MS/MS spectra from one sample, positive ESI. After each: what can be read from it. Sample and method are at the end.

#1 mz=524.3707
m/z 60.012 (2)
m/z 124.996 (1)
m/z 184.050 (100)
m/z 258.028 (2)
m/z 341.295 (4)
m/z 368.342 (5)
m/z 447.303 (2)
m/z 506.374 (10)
Composition C26H55NO7P+; not identified further. A better scan would help confirm this. Observed at 23.8 min.

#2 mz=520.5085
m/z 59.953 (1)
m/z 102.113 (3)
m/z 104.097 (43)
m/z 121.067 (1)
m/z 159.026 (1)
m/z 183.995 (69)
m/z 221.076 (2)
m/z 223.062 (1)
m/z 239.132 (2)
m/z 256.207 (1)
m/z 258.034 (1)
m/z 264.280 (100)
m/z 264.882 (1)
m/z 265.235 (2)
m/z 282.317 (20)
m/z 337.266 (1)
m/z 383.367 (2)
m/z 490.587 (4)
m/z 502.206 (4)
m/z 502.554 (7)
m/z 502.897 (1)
Best ion formula, uncertain: C34H66NO2+. Observed at 23.8 min.

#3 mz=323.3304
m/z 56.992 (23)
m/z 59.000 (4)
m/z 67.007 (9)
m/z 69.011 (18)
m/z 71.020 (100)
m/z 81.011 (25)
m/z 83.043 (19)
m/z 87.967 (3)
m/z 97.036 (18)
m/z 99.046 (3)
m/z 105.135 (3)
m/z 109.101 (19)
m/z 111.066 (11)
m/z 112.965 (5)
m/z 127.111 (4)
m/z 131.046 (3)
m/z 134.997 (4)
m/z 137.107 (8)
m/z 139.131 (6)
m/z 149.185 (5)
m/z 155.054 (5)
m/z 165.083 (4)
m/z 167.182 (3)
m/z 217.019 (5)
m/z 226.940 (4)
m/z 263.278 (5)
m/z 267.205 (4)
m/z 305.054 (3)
Not annotated. Observed at 23.8 min.

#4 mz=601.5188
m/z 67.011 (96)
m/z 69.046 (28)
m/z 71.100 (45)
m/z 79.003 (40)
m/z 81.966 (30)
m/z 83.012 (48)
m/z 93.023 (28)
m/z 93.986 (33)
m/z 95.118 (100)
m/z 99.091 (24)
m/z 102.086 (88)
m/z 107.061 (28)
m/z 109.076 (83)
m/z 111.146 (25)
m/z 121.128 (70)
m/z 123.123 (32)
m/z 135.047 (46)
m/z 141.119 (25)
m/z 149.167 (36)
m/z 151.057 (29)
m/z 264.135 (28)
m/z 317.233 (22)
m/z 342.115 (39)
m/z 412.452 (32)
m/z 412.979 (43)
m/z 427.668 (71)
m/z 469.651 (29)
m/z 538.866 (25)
Composition C39H69O4+; not identified further. A better scan would help confirm this. Much of the strong signal is not assigned to this ion. Observed at 23.8 min.

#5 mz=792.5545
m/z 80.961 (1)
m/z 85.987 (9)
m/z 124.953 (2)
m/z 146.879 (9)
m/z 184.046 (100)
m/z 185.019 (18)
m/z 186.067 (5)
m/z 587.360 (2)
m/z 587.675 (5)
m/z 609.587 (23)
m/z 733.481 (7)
Best ion formula, uncertain: C45H79NO8P+. A better scan would help confirm this. Observed at 23.8 min.

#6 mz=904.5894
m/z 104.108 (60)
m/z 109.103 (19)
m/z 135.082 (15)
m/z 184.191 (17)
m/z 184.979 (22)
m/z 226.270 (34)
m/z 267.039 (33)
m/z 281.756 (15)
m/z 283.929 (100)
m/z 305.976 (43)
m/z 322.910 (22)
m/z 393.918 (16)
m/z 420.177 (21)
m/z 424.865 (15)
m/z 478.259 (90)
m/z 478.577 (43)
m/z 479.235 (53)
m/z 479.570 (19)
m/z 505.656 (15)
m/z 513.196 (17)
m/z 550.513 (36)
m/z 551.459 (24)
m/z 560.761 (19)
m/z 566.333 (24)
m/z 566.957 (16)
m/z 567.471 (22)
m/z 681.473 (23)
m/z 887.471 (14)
Best ion formula, uncertain: C47H87NO13P+. A better scan would help confirm this. Observed at 23.9 min.

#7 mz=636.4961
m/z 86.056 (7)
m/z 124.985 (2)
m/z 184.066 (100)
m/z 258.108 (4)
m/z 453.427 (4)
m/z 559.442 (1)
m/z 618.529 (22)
Composition C34H71NO7P+; not identified further. A better scan would help confirm this. Observed at 23.9 min.

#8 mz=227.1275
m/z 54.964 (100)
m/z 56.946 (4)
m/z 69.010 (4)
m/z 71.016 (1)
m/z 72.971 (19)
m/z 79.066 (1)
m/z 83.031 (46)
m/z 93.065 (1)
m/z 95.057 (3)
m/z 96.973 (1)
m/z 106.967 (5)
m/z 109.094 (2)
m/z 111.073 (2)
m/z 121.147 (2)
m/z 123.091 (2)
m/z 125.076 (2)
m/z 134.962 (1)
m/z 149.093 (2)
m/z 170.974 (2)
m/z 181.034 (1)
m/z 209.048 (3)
Composition C12H19O4+; not identified further. A better scan would help confirm this. Much of the strong signal is not assigned to this ion. Observed at 23.9 min.

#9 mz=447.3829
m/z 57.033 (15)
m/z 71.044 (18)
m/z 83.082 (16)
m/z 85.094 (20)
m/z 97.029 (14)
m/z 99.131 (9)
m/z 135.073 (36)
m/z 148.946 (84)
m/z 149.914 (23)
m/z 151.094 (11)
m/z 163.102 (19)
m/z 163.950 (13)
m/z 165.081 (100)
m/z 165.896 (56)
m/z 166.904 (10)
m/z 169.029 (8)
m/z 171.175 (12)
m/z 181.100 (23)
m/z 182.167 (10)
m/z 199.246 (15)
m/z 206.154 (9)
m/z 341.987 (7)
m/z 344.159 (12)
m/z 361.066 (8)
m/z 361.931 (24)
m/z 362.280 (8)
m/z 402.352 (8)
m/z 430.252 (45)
Composition C29H51O3+; not identified further. A better scan would help confirm this. Much of the strong signal is not assigned to this ion. Observed at 23.9 min.

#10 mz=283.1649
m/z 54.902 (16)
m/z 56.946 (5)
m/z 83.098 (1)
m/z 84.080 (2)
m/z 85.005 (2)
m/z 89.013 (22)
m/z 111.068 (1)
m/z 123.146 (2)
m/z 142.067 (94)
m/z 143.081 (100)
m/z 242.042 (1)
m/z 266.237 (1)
Best ion formula, uncertain: C14H23N2O4+. A better scan would help confirm this. Estimated probability 0.72. Observed at 23.9 min.
Peaks: m/z 143.081 C6H11N2O2+
Structure candidates for C7H11NO2 [2M+H]+, most likely first: 0.24 1-morpholin-4-ylprop-2-en-1-one, C=CC(=O)N1CCOCC1 | 0.76 other

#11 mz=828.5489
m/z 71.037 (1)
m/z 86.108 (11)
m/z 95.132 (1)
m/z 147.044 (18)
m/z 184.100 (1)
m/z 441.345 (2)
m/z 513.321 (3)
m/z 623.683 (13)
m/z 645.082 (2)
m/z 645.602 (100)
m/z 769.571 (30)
Best ion formula, uncertain: C46H80NNaO8P+. A better scan would help confirm this. Observed at 23.9 min.

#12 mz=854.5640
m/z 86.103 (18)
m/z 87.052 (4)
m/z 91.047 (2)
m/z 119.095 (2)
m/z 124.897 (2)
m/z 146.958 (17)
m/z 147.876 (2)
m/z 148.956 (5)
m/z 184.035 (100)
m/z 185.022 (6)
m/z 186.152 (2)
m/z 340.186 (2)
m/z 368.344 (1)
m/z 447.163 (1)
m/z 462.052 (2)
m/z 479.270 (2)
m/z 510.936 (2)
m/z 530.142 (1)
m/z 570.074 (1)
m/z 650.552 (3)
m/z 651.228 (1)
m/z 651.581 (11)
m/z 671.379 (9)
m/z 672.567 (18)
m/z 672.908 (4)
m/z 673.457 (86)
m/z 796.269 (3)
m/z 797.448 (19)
Best ion formula, uncertain: C48H82NNaO8P+. A better scan would help confirm this. Observed at 23.9 min.

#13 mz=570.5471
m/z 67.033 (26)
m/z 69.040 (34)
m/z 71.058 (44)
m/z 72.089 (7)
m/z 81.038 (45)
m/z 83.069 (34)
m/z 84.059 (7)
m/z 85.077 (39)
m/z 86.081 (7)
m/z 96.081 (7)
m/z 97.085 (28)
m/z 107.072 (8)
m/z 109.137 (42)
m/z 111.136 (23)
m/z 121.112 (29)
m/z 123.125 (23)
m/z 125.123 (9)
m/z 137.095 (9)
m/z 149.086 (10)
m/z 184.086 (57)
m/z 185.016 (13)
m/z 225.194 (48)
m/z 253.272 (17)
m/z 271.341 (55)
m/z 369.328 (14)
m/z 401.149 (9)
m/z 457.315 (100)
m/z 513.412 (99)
Unknown. Observed at 23.9 min.

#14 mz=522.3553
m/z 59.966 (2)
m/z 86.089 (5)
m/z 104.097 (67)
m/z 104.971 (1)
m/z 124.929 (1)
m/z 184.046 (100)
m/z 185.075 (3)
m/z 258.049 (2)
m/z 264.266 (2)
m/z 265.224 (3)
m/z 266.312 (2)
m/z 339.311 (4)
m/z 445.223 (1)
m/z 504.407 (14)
Best ion formula, uncertain: C26H53NO7P+. A better scan would help confirm this. Observed at 23.9 min.

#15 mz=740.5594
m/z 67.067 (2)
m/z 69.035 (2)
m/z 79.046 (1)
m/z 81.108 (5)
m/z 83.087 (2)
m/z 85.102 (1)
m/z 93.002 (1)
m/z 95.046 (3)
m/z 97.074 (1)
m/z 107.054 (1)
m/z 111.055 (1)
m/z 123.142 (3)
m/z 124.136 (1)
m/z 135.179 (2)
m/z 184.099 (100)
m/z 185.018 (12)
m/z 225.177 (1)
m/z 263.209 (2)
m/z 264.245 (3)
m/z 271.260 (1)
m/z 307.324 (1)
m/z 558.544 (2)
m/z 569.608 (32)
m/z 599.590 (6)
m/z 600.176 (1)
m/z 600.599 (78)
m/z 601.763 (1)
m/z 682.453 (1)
Best ion formula, uncertain: C42H79NO7P+. A better scan would help confirm this. Much of the strong signal is not assigned to this ion. Observed at 23.9 min.

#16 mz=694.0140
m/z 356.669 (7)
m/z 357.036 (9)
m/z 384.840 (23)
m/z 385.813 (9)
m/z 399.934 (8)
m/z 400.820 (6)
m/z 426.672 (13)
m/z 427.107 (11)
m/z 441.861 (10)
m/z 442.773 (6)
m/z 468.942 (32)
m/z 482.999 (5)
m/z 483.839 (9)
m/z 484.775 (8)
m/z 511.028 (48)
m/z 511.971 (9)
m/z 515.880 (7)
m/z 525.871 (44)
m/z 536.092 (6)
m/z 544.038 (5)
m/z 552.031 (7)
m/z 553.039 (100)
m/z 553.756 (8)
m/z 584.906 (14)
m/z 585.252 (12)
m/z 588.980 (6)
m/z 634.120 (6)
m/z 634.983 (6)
Likely inorganic or metal-containing ion. Estimated probability 0.65. Observed at 23.9 min.

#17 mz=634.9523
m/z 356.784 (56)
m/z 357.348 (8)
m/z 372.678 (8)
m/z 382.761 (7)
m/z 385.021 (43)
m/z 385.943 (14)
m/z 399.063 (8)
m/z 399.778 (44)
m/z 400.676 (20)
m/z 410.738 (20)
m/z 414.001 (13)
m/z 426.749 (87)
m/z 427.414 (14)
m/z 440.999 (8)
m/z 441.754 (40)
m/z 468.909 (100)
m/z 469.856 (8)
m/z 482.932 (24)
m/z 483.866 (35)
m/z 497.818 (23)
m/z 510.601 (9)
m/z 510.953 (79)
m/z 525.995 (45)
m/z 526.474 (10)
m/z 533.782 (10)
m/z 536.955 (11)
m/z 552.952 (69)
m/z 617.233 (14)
Likely inorganic or metal-containing ion. Estimated probability 0.65. Observed at 23.9 min.

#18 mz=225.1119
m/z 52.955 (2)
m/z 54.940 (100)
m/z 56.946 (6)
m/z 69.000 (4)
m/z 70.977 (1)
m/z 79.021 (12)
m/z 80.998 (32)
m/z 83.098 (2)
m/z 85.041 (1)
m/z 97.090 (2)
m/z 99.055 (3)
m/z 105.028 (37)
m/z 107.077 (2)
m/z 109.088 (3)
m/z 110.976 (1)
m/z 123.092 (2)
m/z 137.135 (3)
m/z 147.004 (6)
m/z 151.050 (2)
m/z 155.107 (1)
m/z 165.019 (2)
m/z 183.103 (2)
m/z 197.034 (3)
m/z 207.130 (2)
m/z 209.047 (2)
Composition C12H17O4+; not identified further. A better scan would help confirm this. Observed at 23.9 min.

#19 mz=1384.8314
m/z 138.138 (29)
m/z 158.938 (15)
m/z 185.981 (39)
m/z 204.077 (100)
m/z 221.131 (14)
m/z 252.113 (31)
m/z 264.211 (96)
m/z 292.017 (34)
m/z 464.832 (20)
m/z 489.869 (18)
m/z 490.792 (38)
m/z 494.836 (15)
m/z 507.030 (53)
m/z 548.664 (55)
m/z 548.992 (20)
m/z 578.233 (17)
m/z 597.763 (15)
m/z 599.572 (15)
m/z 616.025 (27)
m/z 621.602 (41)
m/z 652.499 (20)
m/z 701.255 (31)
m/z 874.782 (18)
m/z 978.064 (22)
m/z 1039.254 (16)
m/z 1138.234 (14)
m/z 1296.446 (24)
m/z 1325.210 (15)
Best ion formula, uncertain: C67H122N3O26+. A better scan would help confirm this. Much of the strong signal is not assigned to this ion. Observed at 24.0 min.

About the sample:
Source: Homo sapiens
MS platform: Orbitrap Eclipse
Preparation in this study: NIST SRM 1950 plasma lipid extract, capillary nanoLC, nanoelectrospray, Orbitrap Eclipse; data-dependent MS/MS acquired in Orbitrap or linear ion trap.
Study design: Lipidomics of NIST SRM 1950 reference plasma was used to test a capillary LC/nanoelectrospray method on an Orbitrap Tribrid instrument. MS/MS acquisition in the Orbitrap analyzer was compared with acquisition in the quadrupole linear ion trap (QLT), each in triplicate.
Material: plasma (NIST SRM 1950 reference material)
Method: MS/MS in quadrupole linear ion trap
Study: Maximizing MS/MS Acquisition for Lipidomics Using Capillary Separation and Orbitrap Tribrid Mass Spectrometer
Keywords: lipidomics, nanoLC, tribrid instrument
